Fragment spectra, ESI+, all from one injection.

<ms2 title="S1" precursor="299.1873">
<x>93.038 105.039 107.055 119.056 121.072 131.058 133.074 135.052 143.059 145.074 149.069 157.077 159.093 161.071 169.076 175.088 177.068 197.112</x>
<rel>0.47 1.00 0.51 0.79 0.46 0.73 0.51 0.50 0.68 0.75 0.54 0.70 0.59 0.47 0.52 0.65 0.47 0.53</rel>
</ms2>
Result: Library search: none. No formula scored well. By mass alone: 157.077 C10H9N2+. Observed at 5.0 min.

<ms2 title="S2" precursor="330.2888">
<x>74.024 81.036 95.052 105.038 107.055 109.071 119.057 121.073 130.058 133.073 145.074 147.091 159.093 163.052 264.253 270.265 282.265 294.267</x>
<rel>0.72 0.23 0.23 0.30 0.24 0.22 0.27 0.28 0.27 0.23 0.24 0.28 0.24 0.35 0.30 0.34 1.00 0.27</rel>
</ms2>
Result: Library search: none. No formula scored well. Precursor loses 2 H2O to 294.267. By mass alone: 74.024 C2H4NO2+. Observed at 5.2 min.

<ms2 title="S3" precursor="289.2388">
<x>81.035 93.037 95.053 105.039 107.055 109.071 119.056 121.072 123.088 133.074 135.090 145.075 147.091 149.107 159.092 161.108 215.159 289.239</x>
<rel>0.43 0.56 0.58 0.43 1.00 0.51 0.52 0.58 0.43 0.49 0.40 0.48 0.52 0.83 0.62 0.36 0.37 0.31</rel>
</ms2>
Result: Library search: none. No formula scored well. Observed at 5.2 min.

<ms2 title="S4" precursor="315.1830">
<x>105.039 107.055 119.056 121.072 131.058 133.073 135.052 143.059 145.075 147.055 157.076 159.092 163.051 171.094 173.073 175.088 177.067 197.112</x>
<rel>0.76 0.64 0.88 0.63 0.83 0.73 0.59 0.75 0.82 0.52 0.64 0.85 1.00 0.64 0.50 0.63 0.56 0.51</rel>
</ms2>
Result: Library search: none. No formula scored well. By mass alone: 157.076 C10H9N2+. Observed at 5.2 min.

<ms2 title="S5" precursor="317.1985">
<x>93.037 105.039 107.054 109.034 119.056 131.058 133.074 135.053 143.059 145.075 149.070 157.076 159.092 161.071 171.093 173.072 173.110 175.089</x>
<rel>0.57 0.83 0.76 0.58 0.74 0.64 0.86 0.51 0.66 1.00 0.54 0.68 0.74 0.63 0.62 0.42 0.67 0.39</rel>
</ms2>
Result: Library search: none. No formula scored well. By mass alone: 157.076 C10H9N2+. Observed at 5.2 min.

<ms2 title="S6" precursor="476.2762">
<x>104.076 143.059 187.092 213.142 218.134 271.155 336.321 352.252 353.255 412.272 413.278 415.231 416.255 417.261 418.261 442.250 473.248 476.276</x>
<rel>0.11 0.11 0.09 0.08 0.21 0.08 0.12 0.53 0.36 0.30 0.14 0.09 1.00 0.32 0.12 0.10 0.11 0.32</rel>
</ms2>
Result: Fragments: 416.255 C23H34N3O4+, 271.155 C14H23O5+. Ion formula probably C25H38N3O6+. Observed at 5.3 min.

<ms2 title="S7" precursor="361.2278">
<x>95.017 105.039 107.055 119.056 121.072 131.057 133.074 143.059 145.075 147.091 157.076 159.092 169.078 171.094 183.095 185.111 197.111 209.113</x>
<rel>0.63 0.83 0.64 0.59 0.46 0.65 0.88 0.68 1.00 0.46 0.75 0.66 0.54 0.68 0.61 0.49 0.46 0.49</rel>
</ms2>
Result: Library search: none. No formula scored well. By mass alone: 157.076 C10H9N2+. Observed at 5.4 min.

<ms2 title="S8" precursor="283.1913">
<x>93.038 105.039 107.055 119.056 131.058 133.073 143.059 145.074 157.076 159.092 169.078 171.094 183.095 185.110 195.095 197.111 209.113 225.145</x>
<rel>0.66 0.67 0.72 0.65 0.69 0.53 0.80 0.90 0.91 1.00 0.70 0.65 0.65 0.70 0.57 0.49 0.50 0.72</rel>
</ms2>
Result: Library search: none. No formula scored well. By mass alone: 157.076 C10H9N2+. Observed at 5.4 min.

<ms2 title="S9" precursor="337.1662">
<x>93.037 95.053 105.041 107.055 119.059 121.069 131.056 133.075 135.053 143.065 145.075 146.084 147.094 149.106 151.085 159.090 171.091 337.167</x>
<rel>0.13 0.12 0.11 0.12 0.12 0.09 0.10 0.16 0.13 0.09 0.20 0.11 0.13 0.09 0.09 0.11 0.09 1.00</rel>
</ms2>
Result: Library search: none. No formula scored well. Observed at 5.5 min.

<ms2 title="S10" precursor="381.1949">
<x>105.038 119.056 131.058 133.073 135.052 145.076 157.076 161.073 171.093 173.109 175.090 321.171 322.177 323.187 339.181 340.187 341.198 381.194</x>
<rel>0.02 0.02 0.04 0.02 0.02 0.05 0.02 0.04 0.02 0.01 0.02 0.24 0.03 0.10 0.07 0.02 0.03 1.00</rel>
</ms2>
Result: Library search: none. No formula scored well. By mass alone: 157.076 C10H9N2+, 145.076 C9H9N2+. Observed at 5.5 min.

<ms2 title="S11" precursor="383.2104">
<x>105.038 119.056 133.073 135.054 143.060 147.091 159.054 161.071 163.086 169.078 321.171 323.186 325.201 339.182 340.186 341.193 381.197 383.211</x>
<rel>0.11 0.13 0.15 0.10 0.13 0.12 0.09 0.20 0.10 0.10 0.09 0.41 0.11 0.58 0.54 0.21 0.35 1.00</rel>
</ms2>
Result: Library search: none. No formula scored well. By mass alone: 143.060 C9H7N2+. Observed at 5.5 min.

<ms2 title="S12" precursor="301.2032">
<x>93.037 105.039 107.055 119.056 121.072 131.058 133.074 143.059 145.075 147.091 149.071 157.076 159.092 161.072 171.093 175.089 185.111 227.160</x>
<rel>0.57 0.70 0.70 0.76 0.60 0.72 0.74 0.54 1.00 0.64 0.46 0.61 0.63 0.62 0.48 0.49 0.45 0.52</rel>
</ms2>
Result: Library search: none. No formula scored well. By mass alone: 157.076 C10H9N2+. Observed at 5.5 min.

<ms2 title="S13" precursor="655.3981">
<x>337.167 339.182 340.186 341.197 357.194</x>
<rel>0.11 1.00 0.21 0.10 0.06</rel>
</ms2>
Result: Composition C40H56NaO6+; not identified further. Observed at 5.5 min.

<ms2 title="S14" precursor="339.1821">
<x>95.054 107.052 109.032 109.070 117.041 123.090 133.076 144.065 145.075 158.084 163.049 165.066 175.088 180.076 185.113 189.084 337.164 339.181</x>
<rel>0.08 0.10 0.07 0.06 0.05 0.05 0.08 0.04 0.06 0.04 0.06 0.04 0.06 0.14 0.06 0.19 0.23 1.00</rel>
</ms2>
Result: Composition C18H27O6+; not identified further. May be an in-source fragment. Observed at 5.6 min.

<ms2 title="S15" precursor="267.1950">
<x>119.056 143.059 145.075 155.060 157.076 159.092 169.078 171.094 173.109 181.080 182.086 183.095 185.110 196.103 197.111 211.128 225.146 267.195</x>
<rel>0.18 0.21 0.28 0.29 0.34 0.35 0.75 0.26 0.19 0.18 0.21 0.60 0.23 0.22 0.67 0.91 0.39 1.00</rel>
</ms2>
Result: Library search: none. No formula scored well. Observed at 5.6 min.

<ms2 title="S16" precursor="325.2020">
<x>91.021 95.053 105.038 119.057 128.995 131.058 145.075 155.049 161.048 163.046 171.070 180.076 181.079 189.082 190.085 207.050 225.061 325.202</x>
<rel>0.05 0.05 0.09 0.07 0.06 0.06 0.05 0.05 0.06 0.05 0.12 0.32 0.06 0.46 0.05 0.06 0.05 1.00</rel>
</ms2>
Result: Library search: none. No formula scored well. Observed at 5.6 min.

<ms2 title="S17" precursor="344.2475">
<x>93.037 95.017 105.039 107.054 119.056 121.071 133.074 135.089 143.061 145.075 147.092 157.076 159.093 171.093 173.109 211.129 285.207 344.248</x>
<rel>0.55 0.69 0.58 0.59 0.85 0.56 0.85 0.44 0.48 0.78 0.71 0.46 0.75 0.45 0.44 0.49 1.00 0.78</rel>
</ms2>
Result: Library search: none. No formula scored well. By mass alone: 143.061 C9H7N2+. Observed at 5.6 min.

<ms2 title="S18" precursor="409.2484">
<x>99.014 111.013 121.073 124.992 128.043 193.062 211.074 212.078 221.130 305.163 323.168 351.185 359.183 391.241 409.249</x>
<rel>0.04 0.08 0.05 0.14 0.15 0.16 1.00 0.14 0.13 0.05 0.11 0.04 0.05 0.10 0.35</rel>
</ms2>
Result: Ion formula probably C25H33N2O3+. Observed at 5.7 min.

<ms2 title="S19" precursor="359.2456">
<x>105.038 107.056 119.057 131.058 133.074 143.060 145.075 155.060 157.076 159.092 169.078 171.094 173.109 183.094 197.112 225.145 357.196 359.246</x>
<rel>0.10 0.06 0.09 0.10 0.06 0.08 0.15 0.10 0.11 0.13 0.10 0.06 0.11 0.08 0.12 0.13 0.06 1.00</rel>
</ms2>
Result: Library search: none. No formula scored well. By mass alone: 157.076 C10H9N2+. Observed at 5.7 min.

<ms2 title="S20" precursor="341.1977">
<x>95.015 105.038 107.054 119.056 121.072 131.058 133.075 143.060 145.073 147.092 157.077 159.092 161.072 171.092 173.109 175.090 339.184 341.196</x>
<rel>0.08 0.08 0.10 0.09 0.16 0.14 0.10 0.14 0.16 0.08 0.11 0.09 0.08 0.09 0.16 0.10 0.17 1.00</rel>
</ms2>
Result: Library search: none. No formula scored well. By mass alone: 143.060 C9H7N2+. Observed at 5.8 min.

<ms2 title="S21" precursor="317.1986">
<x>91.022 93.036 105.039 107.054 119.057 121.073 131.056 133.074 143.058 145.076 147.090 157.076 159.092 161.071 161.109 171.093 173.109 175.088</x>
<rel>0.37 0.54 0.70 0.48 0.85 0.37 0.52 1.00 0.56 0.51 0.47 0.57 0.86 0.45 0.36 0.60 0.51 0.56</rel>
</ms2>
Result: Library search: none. No formula scored well. By mass alone: 157.076 C10H9N2+, 145.076 C9H9N2+. Observed at 5.8 min.

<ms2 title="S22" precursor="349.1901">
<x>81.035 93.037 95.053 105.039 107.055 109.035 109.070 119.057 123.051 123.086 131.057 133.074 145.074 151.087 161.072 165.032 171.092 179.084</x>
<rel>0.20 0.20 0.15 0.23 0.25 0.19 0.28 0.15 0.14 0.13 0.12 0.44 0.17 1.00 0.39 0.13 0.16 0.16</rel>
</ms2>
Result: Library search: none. No formula scored well. By mass alone: 151.087 C8H11N2O+. Observed at 5.8 min.

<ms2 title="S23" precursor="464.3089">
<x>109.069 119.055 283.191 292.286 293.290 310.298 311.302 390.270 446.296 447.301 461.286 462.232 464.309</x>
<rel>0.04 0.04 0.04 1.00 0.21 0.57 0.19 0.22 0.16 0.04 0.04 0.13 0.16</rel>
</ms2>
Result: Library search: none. No formula scored well. Precursor loses H2O to 446.296. Observed at 5.8 min.

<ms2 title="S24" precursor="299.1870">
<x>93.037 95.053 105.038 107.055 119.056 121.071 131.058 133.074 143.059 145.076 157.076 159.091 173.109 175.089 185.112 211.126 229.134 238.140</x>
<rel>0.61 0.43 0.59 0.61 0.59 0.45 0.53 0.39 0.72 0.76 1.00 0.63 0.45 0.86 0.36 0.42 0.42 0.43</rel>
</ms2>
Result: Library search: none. No formula scored well. By mass alone: 157.076 C10H9N2+, 145.076 C9H9N2+. Observed at 5.9 min.

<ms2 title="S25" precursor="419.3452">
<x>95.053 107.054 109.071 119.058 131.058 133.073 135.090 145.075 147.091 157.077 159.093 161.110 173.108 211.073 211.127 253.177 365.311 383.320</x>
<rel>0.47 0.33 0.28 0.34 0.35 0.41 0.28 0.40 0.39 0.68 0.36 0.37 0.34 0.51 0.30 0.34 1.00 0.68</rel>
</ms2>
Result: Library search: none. No formula scored well. By mass alone: 157.077 C10H9N2+. Observed at 5.9 min.

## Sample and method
Organism or sample type: Sarcophyton glaucum
Acquired on: maXis
Sample: extract: dichloromethane-methanol (1:1); material: soft coral tissue, dried; latitude and longitude as deposited: 7.27 N, 134.53 E; method: C18 reverse phase, ESI positive, maXis; genotype: clade D
Project: Sarcophyton coral samples from Palau
